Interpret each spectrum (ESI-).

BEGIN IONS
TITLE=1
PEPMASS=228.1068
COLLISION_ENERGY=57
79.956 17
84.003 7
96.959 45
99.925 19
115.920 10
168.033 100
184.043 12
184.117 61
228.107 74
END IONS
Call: Composition C10H15N2O4-; not identified further. What was isolated is the M+1 isotope of that ion. The spectrum may be mixed. Elutes at 1.5 min.

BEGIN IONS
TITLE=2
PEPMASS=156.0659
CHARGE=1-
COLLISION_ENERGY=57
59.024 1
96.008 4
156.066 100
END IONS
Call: Ion C7H10NO3-, likely [M-H]- of C7H11NO3; structure open. (p = 0.87). Elutes at 1.5 min.
Peak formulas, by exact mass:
96.008 C4H2NO2- (loss of C3H8O)
156.066 C7H10NO3- (precursor)

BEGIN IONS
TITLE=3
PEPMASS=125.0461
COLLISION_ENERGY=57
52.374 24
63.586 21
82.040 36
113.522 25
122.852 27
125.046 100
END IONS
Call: Composition C4H5N4O-; not identified further. A better scan would help confirm this. Elutes at 1.5 min.

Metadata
Acquired on: Thermo Q Exactive HF hybrid Orbitrap
Treatment: Atropine
Run type: medium control
Material: bacterial growth medium
Dose: 20 µM
Medium: Brain Heart Infusion
Sample: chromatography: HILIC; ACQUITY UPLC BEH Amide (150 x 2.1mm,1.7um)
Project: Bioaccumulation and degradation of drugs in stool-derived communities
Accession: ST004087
